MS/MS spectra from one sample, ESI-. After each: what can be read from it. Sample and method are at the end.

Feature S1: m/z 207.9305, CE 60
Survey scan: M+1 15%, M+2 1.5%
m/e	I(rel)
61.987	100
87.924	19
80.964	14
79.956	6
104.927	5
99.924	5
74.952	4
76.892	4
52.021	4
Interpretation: Likely inorganic or metal-containing ion. Confidence 0.80. Eluted at 2.3 min.

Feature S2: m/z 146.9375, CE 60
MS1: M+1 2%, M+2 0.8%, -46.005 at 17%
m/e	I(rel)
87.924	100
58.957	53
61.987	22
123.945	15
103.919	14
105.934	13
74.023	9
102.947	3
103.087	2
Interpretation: Likely inorganic or metal-containing ion. Confidence 0.80. Eluted at 2.1 min.

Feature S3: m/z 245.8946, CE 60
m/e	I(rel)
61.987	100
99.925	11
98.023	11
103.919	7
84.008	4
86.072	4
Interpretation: Likely inorganic or metal-containing ion. Confidence 0.80. Eluted at 2.3 min.

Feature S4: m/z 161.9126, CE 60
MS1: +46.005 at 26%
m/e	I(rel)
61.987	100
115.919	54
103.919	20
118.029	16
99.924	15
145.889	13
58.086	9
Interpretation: Likely inorganic or metal-containing ion. Confidence 0.80. Eluted at 2.7 min.

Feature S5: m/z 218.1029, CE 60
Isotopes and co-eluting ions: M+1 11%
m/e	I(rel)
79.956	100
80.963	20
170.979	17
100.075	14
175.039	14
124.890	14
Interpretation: Best ion formula, uncertain: C9H16NO5-. A better scan would help confirm this. Some main peaks are unassigned, so the spectrum may be mixed. Eluted at 2.9 min.

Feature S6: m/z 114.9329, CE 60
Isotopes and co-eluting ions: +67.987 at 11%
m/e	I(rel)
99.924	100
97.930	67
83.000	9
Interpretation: Likely inorganic or metal-containing ion. A better scan would help confirm this. Confidence 0.78. Eluted at 2.6 min.

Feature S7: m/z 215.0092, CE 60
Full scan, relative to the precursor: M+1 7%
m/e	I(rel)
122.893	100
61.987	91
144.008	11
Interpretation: Likely inorganic or metal-containing ion. Confidence 0.80. Eluted at 2.5 min.

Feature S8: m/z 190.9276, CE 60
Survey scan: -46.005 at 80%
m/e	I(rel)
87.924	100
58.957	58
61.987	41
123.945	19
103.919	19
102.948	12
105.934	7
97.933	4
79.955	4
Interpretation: Likely inorganic or metal-containing ion. Confidence 0.80. Eluted at 2.3 min.

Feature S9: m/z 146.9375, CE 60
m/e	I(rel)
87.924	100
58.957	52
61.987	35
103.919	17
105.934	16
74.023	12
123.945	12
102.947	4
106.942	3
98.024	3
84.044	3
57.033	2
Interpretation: Likely inorganic or metal-containing ion. Confidence 0.80. The spectrum may be mixed. Eluted at 2.3 min.

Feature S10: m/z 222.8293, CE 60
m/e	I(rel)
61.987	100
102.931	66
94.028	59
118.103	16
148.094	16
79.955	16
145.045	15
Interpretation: Likely inorganic or metal-containing ion. A better scan would help confirm this. Confidence 0.78. Eluted at 2.2 min.

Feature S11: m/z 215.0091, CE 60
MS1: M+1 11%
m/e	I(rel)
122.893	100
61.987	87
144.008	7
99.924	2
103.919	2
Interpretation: Likely inorganic or metal-containing ion. Confidence 0.80. Eluted at 2.1 min.

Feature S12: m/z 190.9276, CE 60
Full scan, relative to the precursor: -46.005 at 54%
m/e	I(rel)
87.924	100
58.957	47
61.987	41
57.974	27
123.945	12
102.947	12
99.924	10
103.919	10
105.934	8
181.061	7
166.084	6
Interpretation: Likely inorganic or metal-containing ion. Confidence 0.80. Eluted at 2.1 min.

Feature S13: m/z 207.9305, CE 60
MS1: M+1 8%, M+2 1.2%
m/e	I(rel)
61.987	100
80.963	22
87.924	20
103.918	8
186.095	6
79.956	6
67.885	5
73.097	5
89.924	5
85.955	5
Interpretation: Likely inorganic or metal-containing ion. Confidence 0.80. Eluted at 2.7 min.

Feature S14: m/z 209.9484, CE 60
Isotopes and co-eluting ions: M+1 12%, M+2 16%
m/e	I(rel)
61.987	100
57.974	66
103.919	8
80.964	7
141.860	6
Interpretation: Likely inorganic or metal-containing ion. Confidence 0.80. Eluted at 2.1 min.

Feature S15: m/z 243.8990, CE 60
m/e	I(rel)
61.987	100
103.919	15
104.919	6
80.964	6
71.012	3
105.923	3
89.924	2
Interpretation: Likely inorganic or metal-containing ion. Confidence 0.80. Eluted at 2.4 min.

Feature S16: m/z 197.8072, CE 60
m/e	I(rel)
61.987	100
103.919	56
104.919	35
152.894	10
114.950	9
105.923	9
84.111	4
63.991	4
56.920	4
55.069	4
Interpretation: Likely inorganic or metal-containing ion. Confidence 0.80. Eluted at 2.2 min.

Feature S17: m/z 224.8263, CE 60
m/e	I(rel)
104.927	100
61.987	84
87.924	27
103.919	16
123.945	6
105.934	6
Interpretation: Likely inorganic or metal-containing ion. Confidence 0.80. Eluted at 2.6 min.

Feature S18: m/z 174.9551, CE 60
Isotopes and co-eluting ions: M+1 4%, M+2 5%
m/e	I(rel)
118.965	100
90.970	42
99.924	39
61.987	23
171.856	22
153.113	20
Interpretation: Likely inorganic or metal-containing ion. Confidence 0.80. Eluted at 2.1 min.

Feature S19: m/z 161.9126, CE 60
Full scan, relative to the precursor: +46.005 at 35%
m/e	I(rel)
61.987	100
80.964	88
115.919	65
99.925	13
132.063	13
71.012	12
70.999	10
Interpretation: Likely inorganic or metal-containing ion. A better scan would help confirm this. Confidence 0.78. Eluted at 2.4 min.

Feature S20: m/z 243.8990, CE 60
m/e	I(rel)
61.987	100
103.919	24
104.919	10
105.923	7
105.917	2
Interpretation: Likely inorganic or metal-containing ion. Confidence 0.80. Eluted at 2.2 min.

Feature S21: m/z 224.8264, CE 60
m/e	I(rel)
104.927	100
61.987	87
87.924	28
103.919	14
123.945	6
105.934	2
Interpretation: Likely inorganic or metal-containing ion. Confidence 0.80. Eluted at 2.2 min.

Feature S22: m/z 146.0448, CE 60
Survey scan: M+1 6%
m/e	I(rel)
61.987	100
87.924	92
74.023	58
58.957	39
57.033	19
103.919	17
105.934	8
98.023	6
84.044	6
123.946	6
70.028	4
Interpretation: Likely inorganic or metal-containing ion. Confidence 0.80. Eluted at 2.3 min.

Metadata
Sample origin: Rattus norvegicus
Mass spectrometer: Thermo Q Exactive Orbitrap
Health: CCl4-induced liver fibrosis
Time: 2 weeks
Dose: 0.315 g/kg body weight
Treatment: Rhododendron molle extract
Material: feces
Run details: chromatography: Reversed phase; ACQUITY UPLC HSS T3 (100 x 2.1mm, 1.8um)
Data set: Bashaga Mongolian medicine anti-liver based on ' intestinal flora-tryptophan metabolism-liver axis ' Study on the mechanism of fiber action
